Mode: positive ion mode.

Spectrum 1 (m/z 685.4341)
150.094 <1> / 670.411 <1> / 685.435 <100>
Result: Composition C42H63NaO4P+; not identified further. Another ion of the same compound would help confirm this. Retention time: 3.1 min. Energy setting: 30.

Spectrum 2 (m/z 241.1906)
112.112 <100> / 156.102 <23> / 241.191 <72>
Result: C13H25N2O2+; most likely C13H24N2O2 as [M+H]+. No structure assigned. (p = 0.77). Retention time: 3.2 min. Energy setting: 30.
Peak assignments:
241.191 C13H25N2O2+ precursor
156.102 C8H14NO2+ (C5H11N lost)
112.112 C7H14N+

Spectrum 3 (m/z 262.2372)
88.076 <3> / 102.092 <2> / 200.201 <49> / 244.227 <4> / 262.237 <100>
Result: Tentatively 2-[2-(2-hydroxyethoxy)ethyl-octylamino]ethanol, CCCCCCCCN(CCO)CCOCCO (C14H31NO3, [M+H]+). Likely class: Organonitrogen compounds. (p = 0.70). Retention time: 3.3 min. Energy setting: 30.
Peak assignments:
262.237 C14H32NO3+ precursor
244.227 C14H30NO2+ (H2O lost)
200.201 C12H26NO+ (C2H6O2 lost)
102.092 C5H12NO+
88.076 C4H10NO+
Structure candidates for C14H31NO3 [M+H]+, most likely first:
2-[2-(2-hydroxyethoxy)ethyl-octylamino]ethanol, CCCCCCCCN(CCO)CCOCCO 0.70
not listed 0.30

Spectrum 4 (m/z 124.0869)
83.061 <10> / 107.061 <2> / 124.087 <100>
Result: Composition C6H10N3+; not identified further. A better scan would help confirm this. (p = 0.98). Retention time: 3.4 min. Energy setting: 30.
Peak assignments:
124.087 C6H10N3+ precursor
107.061 C6H7N2+ (NH3 lost)
83.061 C4H7N2+ (C2H3N lost)

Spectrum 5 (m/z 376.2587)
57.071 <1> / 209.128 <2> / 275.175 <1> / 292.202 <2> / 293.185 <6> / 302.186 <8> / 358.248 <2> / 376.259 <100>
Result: Likely CC(C)(C)C(=O)Nc1cc(NC(=O)C(C)(C)C)cc(NC(=O)C(C)(C)C)c1 (C21H33N3O3, [M+H]+). Likely class: Benzene and substituted derivatives. (p = 0.76). Retention time: 3.5 min. Energy setting: 30.
Peak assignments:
376.259 C21H34N3O3+ precursor
358.248 C21H32N3O2+ (H2O lost)
302.186 C17H24N3O2+ (C4H10O lost)
293.185 C16H25N2O3+ (C5H9N lost)
292.202 C16H26N3O2+ (piece *Nc1cc(NC(=O)C(C)(C)C)cc(NC(=O)C(C)(C)C)c1)
275.175 C16H23N2O2+ (piece *c1cc(NC(=O)C(C)(C)C)cc(NC(=O)C(C)(C)C)c1)
209.128 C11H17N2O2+
57.071 C4H9+ (piece *C(C)(C)C)
Structure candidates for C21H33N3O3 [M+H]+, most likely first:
CC(C)(C)C(=O)Nc1cc(NC(=O)C(C)(C)C)cc(NC(=O)C(C)(C)C)c1 0.76
not listed 0.24

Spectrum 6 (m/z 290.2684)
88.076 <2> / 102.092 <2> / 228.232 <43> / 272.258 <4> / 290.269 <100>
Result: C16H36NO3+; most likely C16H35NO3 as [M+H]+. No structure assigned. (p = 0.81). Retention time: 3.5 min. Energy setting: 30.
Peak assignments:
290.269 C16H36NO3+ precursor
272.258 C16H34NO2+ (H2O lost)
228.232 C14H30NO+ (C2H6O2 lost)
88.076 C4H10NO+
Structure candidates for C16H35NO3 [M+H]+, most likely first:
N,N-bis(2-hydroxyethyl)dodecan-1-amine oxide, CCCCCCCCCCCC[N+]([O-])(CCO)CCO 0.23
2-[decyl-[2-(2-hydroxyethoxy)ethyl]amino]ethanol, CCCCCCCCCCN(CCO)CCOCCO 0.21
1-[bis(2-hydroxyethyl)amino]dodecan-2-ol, CCCCCCCCCCC(O)CN(CCO)CCO 0.05
not listed 0.51

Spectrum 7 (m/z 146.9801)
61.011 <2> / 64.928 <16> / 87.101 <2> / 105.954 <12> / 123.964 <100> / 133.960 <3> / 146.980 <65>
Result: Reads as magnesium adduct ion (MgC2H4N2O2Cl+). (p = 0.69). Retention time: 3.5 min. Energy setting: 30.

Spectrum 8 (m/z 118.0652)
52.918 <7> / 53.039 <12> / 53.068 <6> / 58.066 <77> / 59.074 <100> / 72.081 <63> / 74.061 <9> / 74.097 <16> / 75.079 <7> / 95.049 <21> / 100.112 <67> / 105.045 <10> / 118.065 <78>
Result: Composition C8H8N+; not identified further. The spectrum may be mixed. Retention time: 3.6 min. Energy setting: 30.

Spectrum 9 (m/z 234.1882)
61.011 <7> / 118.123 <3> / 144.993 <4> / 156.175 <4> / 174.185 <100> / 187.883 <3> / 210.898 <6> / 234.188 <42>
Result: Tentative composition C12H28NOS+. (p = 0.64). Retention time: 4.1 min. Energy setting: 30.
Peak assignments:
234.188 C12H28NOS+ precursor
174.185 C10H24NO+ (C2H4S lost)
156.175 C10H22N+ (C2H6OS lost)
61.011 C2H5S+
Structure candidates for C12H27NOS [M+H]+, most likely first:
OCCCCCCCCCCNCCS (in silico) 0.14
not listed 0.86

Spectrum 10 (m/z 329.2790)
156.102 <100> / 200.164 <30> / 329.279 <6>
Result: Tentative composition C18H37N2O3+. (p = 0.73). Retention time: 4.2 min. Energy setting: 30.
Peak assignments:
329.279 C18H37N2O3+ precursor
200.164 C11H22NO2+
156.102 C8H14NO2+

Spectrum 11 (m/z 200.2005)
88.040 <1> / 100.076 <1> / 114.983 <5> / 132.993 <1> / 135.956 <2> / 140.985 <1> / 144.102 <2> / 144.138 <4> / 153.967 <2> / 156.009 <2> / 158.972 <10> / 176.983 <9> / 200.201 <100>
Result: Composition C12H26NO+; not identified further. Another ion of the same compound would help confirm this. Retention time: 4.3 min. Energy setting: 30.

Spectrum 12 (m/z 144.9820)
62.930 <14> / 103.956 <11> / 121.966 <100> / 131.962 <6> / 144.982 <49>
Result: Likely inorganic or metal-containing ion. (p = 0.80). Retention time: 4.3 min. Energy setting: 30.

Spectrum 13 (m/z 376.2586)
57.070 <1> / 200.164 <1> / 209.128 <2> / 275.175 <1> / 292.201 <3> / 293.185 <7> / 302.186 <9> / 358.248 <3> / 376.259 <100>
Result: Likely CC(C)(C)C(=O)Nc1cc(NC(=O)C(C)(C)C)cc(NC(=O)C(C)(C)C)c1 (C21H33N3O3, [M+H]+). Likely class: Benzene and substituted derivatives. (p = 0.76). Retention time: 4.3 min. Energy setting: 30.
Peak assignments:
376.259 C21H34N3O3+ precursor
358.248 C21H32N3O2+ (H2O lost)
302.186 C17H24N3O2+ (C4H10O lost)
293.185 C16H25N2O3+ (C5H9N lost)
292.201 C16H26N3O2+ (piece *Nc1cc(NC(=O)C(C)(C)C)cc(NC(=O)C(C)(C)C)c1)
275.175 C16H23N2O2+ (piece *c1cc(NC(=O)C(C)(C)C)cc(NC(=O)C(C)(C)C)c1)
209.128 C11H17N2O2+
200.164 C11H22NO2+
57.070 C4H9+ (piece *C(C)(C)C)
Structure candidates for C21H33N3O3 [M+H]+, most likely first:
CC(C)(C)C(=O)Nc1cc(NC(=O)C(C)(C)C)cc(NC(=O)C(C)(C)C)c1 0.76
not listed 0.24

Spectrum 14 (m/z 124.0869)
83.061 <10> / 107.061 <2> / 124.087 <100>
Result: Composition C6H10N3+; not identified further. A better scan would help confirm this. (p = 0.98). Retention time: 4.3 min. Energy setting: 30.
Peak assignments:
124.087 C6H10N3+ precursor
107.061 C6H7N2+ (NH3 lost)
83.061 C4H7N2+ (C2H3N lost)

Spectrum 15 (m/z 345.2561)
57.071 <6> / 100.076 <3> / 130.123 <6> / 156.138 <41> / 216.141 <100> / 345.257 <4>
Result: Candidate ion formulas, none certain: C18H37N2O2S+, score 0.18. By mass alone: 156.138 C9H18NO+, 130.123 C7H16NO+. Retention time: 4.5 min. Energy setting: 30.

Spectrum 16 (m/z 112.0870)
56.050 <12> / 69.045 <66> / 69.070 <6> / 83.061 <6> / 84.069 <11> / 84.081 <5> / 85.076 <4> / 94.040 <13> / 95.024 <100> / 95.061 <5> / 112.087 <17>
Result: Composition C5H10N3+; not identified further. Retention time: 4.5 min. Energy setting: 30.

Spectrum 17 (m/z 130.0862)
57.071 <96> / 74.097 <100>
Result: C6H12NO2+; most likely C6H11NO2 as [M+H]+. No structure assigned. (p = 0.95) The spectrum may be mixed. Retention time: 4.5 min. Energy setting: 30.
Peak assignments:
74.097 C4H12N+ (C2O2 lost)
57.071 C4H9+ (C2H3NO2 lost)
Structure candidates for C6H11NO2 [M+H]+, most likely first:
Pipecolic acid, O=C(O)C1CCCCN1 0.21
N-(2-methylpropyl)-2-oxoacetamide, CC(C)CNC(=O)C=O 0.04
not listed 0.75

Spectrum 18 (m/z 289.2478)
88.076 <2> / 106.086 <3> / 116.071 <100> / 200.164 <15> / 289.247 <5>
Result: Candidate ion formulas, none certain: C15H33N2O3+, score 0.90. Top candidate: [M+H]+ of C15H32N2O3. If C15H33N2O3+: fragments: 200.164 C11H22NO2+, 116.071 C5H10NO2+. Retention time: 4.6 min. Energy setting: 30.

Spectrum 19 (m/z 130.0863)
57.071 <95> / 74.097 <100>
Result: C6H12NO2+; most likely C6H11NO2 as [M+H]+. No structure assigned. (p = 0.95) The spectrum may be mixed. Retention time: 4.6 min. Energy setting: 30.
Peak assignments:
74.097 C4H12N+ (C2O2 lost)
57.071 C4H9+ (C2H3NO2 lost)
Structure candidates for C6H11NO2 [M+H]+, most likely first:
Pipecolic acid, O=C(O)C1CCCCN1 0.21
N-(2-methylpropyl)-2-oxoacetamide, CC(C)CNC(=O)C=O 0.04
not listed 0.75

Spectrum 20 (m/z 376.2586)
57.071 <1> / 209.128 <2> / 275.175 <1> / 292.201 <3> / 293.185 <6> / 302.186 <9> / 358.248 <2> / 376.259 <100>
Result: Likely CC(C)(C)C(=O)Nc1cc(NC(=O)C(C)(C)C)cc(NC(=O)C(C)(C)C)c1 (C21H33N3O3, [M+H]+). (p = 0.76). Retention time: 4.8 min. Energy setting: 30.
Peak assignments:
376.259 C21H34N3O3+ precursor
358.248 C21H32N3O2+ (H2O lost)
302.186 C17H24N3O2+ (C4H10O lost)
293.185 C16H25N2O3+ (C5H9N lost)
292.201 C16H26N3O2+ (piece *Nc1cc(NC(=O)C(C)(C)C)cc(NC(=O)C(C)(C)C)c1)
275.175 C16H23N2O2+ (piece *c1cc(NC(=O)C(C)(C)C)cc(NC(=O)C(C)(C)C)c1)
209.128 C11H17N2O2+
57.071 C4H9+ (piece *C(C)(C)C)
Structure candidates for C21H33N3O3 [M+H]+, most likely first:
CC(C)(C)C(=O)Nc1cc(NC(=O)C(C)(C)C)cc(NC(=O)C(C)(C)C)c1 0.76
not listed 0.24

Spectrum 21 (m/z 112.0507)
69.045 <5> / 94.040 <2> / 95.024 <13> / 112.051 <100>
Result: Likely Cytosine, N=c1ccnc(O)[nH]1 (C4H5N3O, [M+H]+). Likely class: Diazines. (p = 0.90). Retention time: 4.8 min. Energy setting: 30.
Peak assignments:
112.051 C4H6N3O+ precursor
95.024 C4H3N2O+ (NH3 lost)
94.040 C4H4N3+ (H2O lost)
69.045 C3H5N2+ (HNCO lost)
Structure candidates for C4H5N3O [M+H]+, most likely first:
Cytosine, N=c1ccnc(O)[nH]1 0.90
not listed 0.10

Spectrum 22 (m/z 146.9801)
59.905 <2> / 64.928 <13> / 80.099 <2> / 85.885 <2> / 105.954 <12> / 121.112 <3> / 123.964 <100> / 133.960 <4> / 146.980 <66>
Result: Reads as magnesium adduct ion (MgC2H4N2O2Cl+). (p = 0.69). Retention time: 4.9 min. Energy setting: 30.

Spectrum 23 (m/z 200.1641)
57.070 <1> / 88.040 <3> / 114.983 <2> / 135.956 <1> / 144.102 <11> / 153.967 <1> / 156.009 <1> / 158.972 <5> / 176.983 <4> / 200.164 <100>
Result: Tentative composition C11H22NO2+. Possibly formed in the source. (p = 0.75). Retention time: 5.0 min. Energy setting: 30.
Peak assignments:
200.164 C11H22NO2+ precursor
144.102 C7H14NO2+ (C4H8 lost)
88.040 C3H6NO2+
57.070 C4H9+

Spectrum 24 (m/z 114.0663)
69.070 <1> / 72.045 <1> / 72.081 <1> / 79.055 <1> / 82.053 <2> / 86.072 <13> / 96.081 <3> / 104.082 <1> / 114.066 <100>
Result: [M+H]+ of C4H7N3O; a weak lead is Creatinine, CN1CC(=O)NC1=N or something close to it. (p = 0.53). Retention time: 5.0 min. Energy setting: 30.
Peak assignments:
114.066 C4H8N3O+ precursor
86.072 C3H8N3+ (CO lost)
72.045 C3H6NO+ (CH2N2 lost)
Structure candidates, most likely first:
Creatinine, CN1CC(=O)NC1=N as [M+H]+ 0.27
Creatine, CN(CC(=O)O)C(=N)N as [M+H-H2O]+ 0.07
not listed 0.66

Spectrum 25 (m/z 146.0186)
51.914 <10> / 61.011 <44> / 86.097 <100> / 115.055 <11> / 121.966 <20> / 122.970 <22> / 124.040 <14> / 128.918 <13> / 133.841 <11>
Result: Not annotated. Retention time: 5.1 min. Energy setting: 30.

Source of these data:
Species: Mus musculus
MS platform: Thermo Q Exactive HF-X Orbitrap
Study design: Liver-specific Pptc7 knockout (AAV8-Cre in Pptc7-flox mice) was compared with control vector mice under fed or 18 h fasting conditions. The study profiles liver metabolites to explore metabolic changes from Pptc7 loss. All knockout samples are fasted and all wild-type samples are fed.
Material: Liver
Extract: acetonitrile/methanol/water 4/4/2
Method: HILIC positive mode
Genotype: wild type
Treatment: fed (control)
Dataset: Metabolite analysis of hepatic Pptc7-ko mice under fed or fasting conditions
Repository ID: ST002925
